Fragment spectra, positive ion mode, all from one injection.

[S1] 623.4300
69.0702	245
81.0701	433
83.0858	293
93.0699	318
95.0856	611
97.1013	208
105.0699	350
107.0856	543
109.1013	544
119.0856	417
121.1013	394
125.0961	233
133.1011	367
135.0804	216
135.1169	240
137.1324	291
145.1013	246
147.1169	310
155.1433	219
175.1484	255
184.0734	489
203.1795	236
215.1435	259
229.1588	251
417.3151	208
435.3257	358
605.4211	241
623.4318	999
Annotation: Neutral losses: H2O to 605.4211. Formula candidates: C39H59O6+ 0.81. Top candidate: [M+H]+ of C39H58O6. If C39H59O6+: main product ions: 605.4211 C39H57O5+, 435.3257 C30H43O2+, 417.3151 C30H41O+, 229.1588 C16H21O+, 215.1435 C15H19O+, 203.1795 C15H23+, 175.1484 C13H19+, 155.1433 C10H19O+, 147.1169 C11H15+, 145.1013 C11H13+, 137.1324 C10H17+, 135.1169 C10H15+, 135.0804 C9H11O+, 133.1011 C10H13+, 125.0961 C8H13O+, 119.0856 C9H11+, 109.1013 C8H13+, 107.0856 C8H11+, 105.0699 C8H9+, 97.1013 C7H13+, 95.0856 C7H11+, 93.0699 C7H9+, 83.0858 C6H11+, 81.0701 C6H9+, 69.0702 C5H9+. tR 5.5 min.

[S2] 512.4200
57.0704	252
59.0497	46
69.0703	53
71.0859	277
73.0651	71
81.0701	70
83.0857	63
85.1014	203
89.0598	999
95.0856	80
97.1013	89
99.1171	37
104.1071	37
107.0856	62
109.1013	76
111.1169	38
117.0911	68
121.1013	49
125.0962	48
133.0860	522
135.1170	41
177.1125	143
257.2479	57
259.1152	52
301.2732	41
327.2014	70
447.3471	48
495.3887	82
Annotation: Fragments with one fitting formula: 109.1013 C8H13+, 107.0856 C8H11+, 97.1013 C7H13+, 95.0856 C7H11+, 89.0598 C4H9O2+, 85.1014 C6H13+, 83.0857 C6H11+, 81.0701 C6H9+, 73.0651 C4H9O+, 71.0859 C5H11+, 69.0703 C5H9+, 57.0704 C4H9+. Commonly read as 89.0598 (polyethylene glycol unit), though other structures fit. tR 5.5 min.

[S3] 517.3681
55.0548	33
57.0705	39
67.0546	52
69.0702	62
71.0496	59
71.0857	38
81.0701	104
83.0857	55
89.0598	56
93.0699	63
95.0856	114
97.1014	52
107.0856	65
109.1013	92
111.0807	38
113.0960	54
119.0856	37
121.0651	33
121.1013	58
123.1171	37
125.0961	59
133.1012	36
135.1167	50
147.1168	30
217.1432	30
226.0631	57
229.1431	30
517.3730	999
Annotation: Likely formula C26H54O8 ([M+Na]+, ion C26H54NaO8+). This ion alone may not settle the call. (p = 0.74). tR 5.5 min.
Peak formulas, by exact mass: 55.0548: C4H7+ | 57.0705: C4H9+ | 67.0546: C5H7+ | 69.0702: C5H9+ | 71.0496: C4H7O+ | 71.0857: C5H11+ | 81.0701: C6H9+ | 83.0857: C6H11+ | 89.0598: C4H9O2+ | 93.0699: C7H9+ | 95.0856: C7H11+ | 97.1014: C7H13+ | 107.0856: C8H11+ | 109.1013: C8H13+ | 111.0807: C7H11O+ | 113.0960: C7H13O+ | 119.0856: C9H11+ | 121.0651: C8H9O+ | 123.1171: C9H15+ | 125.0961: C8H13O+ | 133.1012: C10H13+ | 135.1167: C10H15+ | 147.1168: C11H15+ | 217.1432: C11H21O4+ | 229.1431: C12H21O4+ | 517.3730: C26H54NaO8+ precursor

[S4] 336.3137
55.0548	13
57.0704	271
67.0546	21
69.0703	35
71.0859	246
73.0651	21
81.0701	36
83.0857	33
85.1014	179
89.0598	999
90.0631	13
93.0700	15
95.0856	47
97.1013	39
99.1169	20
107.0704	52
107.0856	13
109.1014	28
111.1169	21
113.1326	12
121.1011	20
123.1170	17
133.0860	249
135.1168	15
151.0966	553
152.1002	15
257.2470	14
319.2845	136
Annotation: Fragments with one fitting formula: 107.0704 C4H11O3+, 89.0598 C4H9O2+, 85.1014 C6H13+, 71.0859 C5H11+, 57.0704 C4H9+. Commonly read as 89.0598 (polyethylene glycol unit), though other structures fit. tR 5.5 min.

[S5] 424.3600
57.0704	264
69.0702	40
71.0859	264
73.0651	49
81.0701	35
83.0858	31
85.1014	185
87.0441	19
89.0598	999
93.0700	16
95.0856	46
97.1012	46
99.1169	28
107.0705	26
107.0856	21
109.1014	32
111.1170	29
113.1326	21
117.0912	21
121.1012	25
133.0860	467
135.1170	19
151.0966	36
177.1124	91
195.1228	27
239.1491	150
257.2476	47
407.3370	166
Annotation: [M+NH4]+ of C22H46O6; a weak lead is Laureth-5, CCCCCCCCCCCCOCCOCCOCCOCCOCCO or something close to it. Class: Organooxygen compounds. (p = 0.69). tR 5.5 min.
Peak formulas, by exact mass: 57.0704: C4H9+ | 71.0859: C5H11+ | 73.0651: C4H9O+ | 85.1014: C6H13+ | 95.0856: C7H11+ | 97.1012: C7H13+ | 239.1491: C10H23O6+ | 407.3370: C22H47O6+ (NH3 lost)
Possible structures for C22H46O6 [M+NH4]+ (probability): Laureth-5, CCCCCCCCCCCCOCCOCCOCCOCCOCCO, p=69% | CCCCCC(C)CCCCCOCCOCCOCCOCCOCCO, p=7% | CCCCCCCCC(C)CCOCCOCCOCCOCCOCCO, p=6% | CCCCCCC(C)CCCCOCCOCCOCCOCCOCCO, p=3% | other, p=15%

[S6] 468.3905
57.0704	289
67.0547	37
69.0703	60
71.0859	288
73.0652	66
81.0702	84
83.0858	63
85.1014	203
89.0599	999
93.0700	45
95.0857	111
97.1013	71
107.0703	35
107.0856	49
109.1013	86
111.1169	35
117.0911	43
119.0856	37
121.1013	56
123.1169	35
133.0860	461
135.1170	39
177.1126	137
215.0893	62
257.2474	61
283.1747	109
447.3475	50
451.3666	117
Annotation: [M+NH4]+ of C24H50O7; a weak lead is Hexaethylene glycol monododecyl ether, CCCCCCCCCCCCOCCOCCOCCOCCOCCOCCO or something close to it. (p = 0.55). tR 5.5 min.
Peak formulas, by exact mass: 57.0704: C4H9+ | 69.0703: C5H9+ | 71.0859: C5H11+ | 73.0652: C4H9O+ | 81.0702: C6H9+ | 83.0858: C6H11+ | 85.1014: C6H13+ | 93.0700: C7H9+ | 95.0857: C7H11+ | 97.1013: C7H13+ | 107.0856: C8H11+ | 109.1013: C8H13+ | 117.0911: C6H13O2+ | 257.2474: C16H33O2+ | 283.1747: C12H27O7+
Possible structures for C24H50O7 [M+NH4]+ (probability): Hexaethylene glycol monododecyl ether, CCCCCCCCCCCCOCCOCCOCCOCCOCCOCCO, p=55% | other, p=45%

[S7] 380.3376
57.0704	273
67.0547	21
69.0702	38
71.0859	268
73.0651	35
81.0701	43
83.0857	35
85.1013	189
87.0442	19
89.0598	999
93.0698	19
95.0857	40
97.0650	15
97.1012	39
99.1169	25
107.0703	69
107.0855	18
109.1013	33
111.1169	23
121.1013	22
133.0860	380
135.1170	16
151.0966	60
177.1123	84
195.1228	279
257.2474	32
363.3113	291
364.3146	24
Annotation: [M+NH4]+ of C20H42O5; probably 3,6,9,12-Tetraoxatetracosan-1-ol, CCCCCCCCCCCCOCCOCCOCCOCCO or a near isomer. Class: Organooxygen compounds. (p = 0.80). tR 5.5 min.
Peak formulas, by exact mass: 57.0704: C4H9+ | 71.0859: C5H11+ | 81.0701: C6H9+ | 85.1013: C6H13+ | 95.0857: C7H11+ | 107.0703: C4H11O3+ | 151.0966: C6H15O4+ | 195.1228: C8H19O5+ | 363.3113: C20H43O5+ (NH3 lost)
Possible structures for C20H42O5 [M+NH4]+ (probability): 3,6,9,12-Tetraoxatetracosan-1-ol, CCCCCCCCCCCCOCCOCCOCCOCCO, p=80% | 2-[2-[2-[2-(3-methylundecoxy)ethoxy]ethoxy]ethoxy]ethanol, CCCCCCCCC(C)CCOCCOCCOCCOCCO, p=6% | other, p=14%

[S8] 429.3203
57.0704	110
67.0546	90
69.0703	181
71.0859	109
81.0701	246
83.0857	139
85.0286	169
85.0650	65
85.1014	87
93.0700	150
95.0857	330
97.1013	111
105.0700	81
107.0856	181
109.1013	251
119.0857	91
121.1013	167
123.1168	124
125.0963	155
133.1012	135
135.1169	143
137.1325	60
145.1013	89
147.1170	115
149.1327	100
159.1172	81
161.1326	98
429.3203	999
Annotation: Best ion formula, uncertain: C22H46NaO6+. This scan alone may not settle the call. (p = 0.63). tR 5.5 min.
Peak formulas, by exact mass: 57.0704: C4H9+ | 67.0546: C5H7+ | 69.0703: C5H9+ | 71.0859: C5H11+ | 81.0701: C6H9+ | 83.0857: C6H11+ | 85.0286: C4H5O2+ | 85.0650: C5H9O+ | 85.1014: C6H13+ | 93.0700: C7H9+ | 95.0857: C7H11+ | 97.1013: C7H13+ | 105.0700: C8H9+ | 107.0856: C8H11+ | 109.1013: C8H13+ | 119.0857: C9H11+ | 123.1168: C9H15+ | 125.0963: C8H13O+ | 133.1012: C10H13+ | 135.1169: C10H15+ | 137.1325: C10H17+ | 145.1013: C11H13+ | 147.1170: C11H15+ | 149.1327: C11H17+ | 159.1172: C12H15+ | 161.1326: C12H17+ | 429.3203: C22H46NaO6+ precursor

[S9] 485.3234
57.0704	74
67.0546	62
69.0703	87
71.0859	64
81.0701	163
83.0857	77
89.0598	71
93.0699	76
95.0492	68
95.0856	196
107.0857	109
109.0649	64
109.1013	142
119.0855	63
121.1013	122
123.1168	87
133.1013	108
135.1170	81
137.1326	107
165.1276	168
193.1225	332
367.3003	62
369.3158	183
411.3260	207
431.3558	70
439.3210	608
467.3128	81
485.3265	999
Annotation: Composition C30H45O5+; not identified further. This scan alone may not settle the call. (p = 0.93). tR 5.5 min.
Peak formulas, by exact mass: 57.0704: C4H9+ | 67.0546: C5H7+ | 69.0703: C5H9+ | 71.0859: C5H11+ | 81.0701: C6H9+ | 83.0857: C6H11+ | 93.0699: C7H9+ | 95.0492: C6H7O+ | 95.0856: C7H11+ | 107.0857: C8H11+ | 109.0649: C7H9O+ | 109.1013: C8H13+ | 119.0855: C9H11+ | 123.1168: C9H15+ | 133.1013: C10H13+ | 135.1170: C10H15+ | 137.1326: C10H17+ | 165.1276: C11H17O+ | 193.1225: C12H17O2+ | 367.3003: C26H39O+ | 369.3158: C26H41O+ | 411.3260: C28H43O2+ (C2H2O3 lost) | 439.3210: C29H43O3+ (CH2O2 lost) | 485.3265: C30H45O5+ precursor

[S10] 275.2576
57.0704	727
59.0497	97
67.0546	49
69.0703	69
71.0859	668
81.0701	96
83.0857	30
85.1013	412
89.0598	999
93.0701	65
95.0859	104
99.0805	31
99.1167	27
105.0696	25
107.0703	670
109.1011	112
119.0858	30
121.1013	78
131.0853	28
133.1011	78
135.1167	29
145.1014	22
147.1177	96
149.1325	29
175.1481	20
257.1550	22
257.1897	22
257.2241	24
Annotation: [M+H]+ of C16H34O3; probably 2-(2-dodecoxyethoxy)ethanol, CCCCCCCCCCCCOCCOCCO or a near isomer. Class: Organooxygen compounds. (p = 0.75). tR 5.5 min.
Peak formulas, by exact mass: 57.0704: C4H9+ | 59.0497: C3H7O+ | 67.0546: C5H7+ | 69.0703: C5H9+ | 71.0859: C5H11+ | 81.0701: C6H9+ | 85.1013: C6H13+ | 93.0701: C7H9+ | 95.0859: C7H11+ | 107.0703: C4H11O3+ | 109.1011: C8H13+
Possible structures for C16H34O3 [M+H]+ (probability): 2-(2-dodecoxyethoxy)ethanol, CCCCCCCCCCCCOCCOCCO, p=75% | other, p=25%

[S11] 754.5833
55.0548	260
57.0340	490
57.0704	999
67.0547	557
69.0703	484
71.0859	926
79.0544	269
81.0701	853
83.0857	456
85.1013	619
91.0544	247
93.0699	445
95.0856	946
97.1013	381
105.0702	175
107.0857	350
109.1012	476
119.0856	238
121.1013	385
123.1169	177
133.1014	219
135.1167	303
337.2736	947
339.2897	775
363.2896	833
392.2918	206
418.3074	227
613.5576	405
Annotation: Formula candidates: C43H80NO9+ 0.85. Top candidate: [M+H]+ of C43H79NO9. If C43H80NO9+: fragment formulas: 613.5576 C41H73O3+, 363.2896 C23H39O3+, 339.2897 C21H39O3+, 337.2736 C21H37O3+, 135.1167 C10H15+, 133.1014 C10H13+, 123.1169 C9H15+, 119.0856 C9H11+, 109.1012 C8H13+, 107.0857 C8H11+, 105.0702 C8H9+, 97.1013 C7H13+, 95.0856 C7H11+, 93.0699 C7H9+, 91.0544 C7H7+, 85.1013 C6H13+, 83.0857 C6H11+, 81.0701 C6H9+, 79.0544 C6H7+, 71.0859 C5H11+, 69.0703 C5H9+, 67.0547 C5H7+, 57.0704 C4H9+, 57.0340 C3H5O+, 55.0548 C4H7+. tR 5.5 min.

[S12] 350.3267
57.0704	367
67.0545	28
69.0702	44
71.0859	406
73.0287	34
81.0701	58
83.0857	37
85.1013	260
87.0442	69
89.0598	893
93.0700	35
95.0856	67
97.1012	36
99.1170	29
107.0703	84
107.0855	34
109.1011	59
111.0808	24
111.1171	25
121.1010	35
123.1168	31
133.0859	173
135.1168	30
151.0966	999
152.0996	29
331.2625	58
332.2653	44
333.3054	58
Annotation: [M+NH4]+ of C19H40O4; a weak lead is 2-[2-(2-tridecoxyethoxy)ethoxy]ethanol, CCCCCCCCCCCCCOCCOCCOCCO or something close to it. Class: Organooxygen compounds. (p = 0.57). tR 5.6 min.
Peak formulas, by exact mass: 57.0704: C4H9+ | 69.0702: C5H9+ | 71.0859: C5H11+ | 81.0701: C6H9+ | 85.1013: C6H13+ | 87.0442: C4H7O2+ | 95.0856: C7H11+ | 107.0703: C4H11O3+ | 109.1011: C8H13+ | 151.0966: C6H15O4+
Possible structures for C19H40O4 [M+NH4]+ (probability): 2-[2-(2-tridecoxyethoxy)ethoxy]ethanol, CCCCCCCCCCCCCOCCOCCOCCO, p=57% | 2-[2-[2-(11-methyldodecoxy)ethoxy]ethoxy]ethanol, CC(C)CCCCCCCCCCOCCOCCOCCO, p=7% | other, p=36%

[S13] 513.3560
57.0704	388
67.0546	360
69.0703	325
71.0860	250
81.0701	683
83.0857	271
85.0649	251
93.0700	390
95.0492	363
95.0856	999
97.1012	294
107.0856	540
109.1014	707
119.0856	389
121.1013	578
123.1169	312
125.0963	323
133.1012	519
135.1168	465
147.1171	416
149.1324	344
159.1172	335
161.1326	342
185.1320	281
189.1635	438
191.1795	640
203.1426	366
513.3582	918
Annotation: Best ion formula, uncertain: C30H50NaO5+. This ion alone may not settle the call. (p = 0.61). tR 5.6 min.
Peak formulas, by exact mass: 57.0704: C4H9+ | 67.0546: C5H7+ | 69.0703: C5H9+ | 71.0860: C5H11+ | 81.0701: C6H9+ | 83.0857: C6H11+ | 85.0649: C5H9O+ | 93.0700: C7H9+ | 95.0492: C6H7O+ | 95.0856: C7H11+ | 97.1012: C7H13+ | 107.0856: C8H11+ | 109.1014: C8H13+ | 119.0856: C9H11+ | 123.1169: C9H15+ | 125.0963: C8H13O+ | 133.1012: C10H13+ | 135.1168: C10H15+ | 147.1171: C11H15+ | 149.1324: C11H17+ | 159.1172: C12H15+ | 161.1326: C12H17+ | 185.1320: C14H17+ | 189.1635: C14H21+ | 191.1795: C14H23+ | 203.1426: C14H19O+ | 513.3582: C30H50NaO5+ precursor

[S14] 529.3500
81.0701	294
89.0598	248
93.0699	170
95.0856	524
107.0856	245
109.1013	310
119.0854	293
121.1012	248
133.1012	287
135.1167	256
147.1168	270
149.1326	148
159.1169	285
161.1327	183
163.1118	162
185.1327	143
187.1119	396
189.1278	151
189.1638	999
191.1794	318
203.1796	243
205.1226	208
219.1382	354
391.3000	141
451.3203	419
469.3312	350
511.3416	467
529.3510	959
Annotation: Likely formula C30H50O6 ([M+Na]+, ion C30H50NaO6+). This scan alone may not settle the call. (p = 0.76). tR 5.6 min.
Peak formulas, by exact mass: 81.0701: C6H9+ | 93.0699: C7H9+ | 95.0856: C7H11+ | 107.0856: C8H11+ | 109.1013: C8H13+ | 119.0854: C9H11+ | 133.1012: C10H13+ | 135.1167: C10H15+ | 147.1168: C11H15+ | 149.1326: C11H17+ | 159.1169: C12H15+ | 161.1327: C12H17+ | 163.1118: C11H15O+ | 185.1327: C14H17+ | 187.1119: C13H15O+ | 189.1278: C13H17O+ | 189.1638: C14H21+ | 191.1794: C14H23+ | 203.1796: C15H23+ | 205.1226: C13H17O2+ | 219.1382: C14H19O2+ | 391.3000: C28H39O+ | 511.3416: C30H48NaO5+ (H2O lost) | 529.3510: C30H50NaO6+ precursor

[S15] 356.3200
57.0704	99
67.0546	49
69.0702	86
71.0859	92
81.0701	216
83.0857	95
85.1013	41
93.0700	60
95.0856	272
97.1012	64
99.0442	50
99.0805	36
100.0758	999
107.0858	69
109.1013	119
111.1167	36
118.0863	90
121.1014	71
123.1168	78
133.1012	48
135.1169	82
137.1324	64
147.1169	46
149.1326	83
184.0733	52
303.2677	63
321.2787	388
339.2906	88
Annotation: Fragments with one fitting formula: 149.1326 C11H17+, 137.1324 C10H17+, 135.1169 C10H15+, 123.1168 C9H15+, 118.0863 C5H12NO2+, 109.1013 C8H13+, 107.0858 C8H11+, 97.1012 C7H13+, 95.0856 C7H11+, 93.0700 C7H9+, 83.0857 C6H11+, 81.0701 C6H9+, 71.0859 C5H11+, 69.0702 C5H9+, 57.0704 C4H9+. tR 5.6 min.

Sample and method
Species: Homo sapiens
MS platform: Q Exactive
Study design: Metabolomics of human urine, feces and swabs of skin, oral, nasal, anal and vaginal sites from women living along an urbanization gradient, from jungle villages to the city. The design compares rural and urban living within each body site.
Method: C18 positive ESI, Q Exactive
Extract: ethanol-water (9:1)
Material: vagina
Clinical group: healthy
Dataset: Amerindians UrbanizationGradient
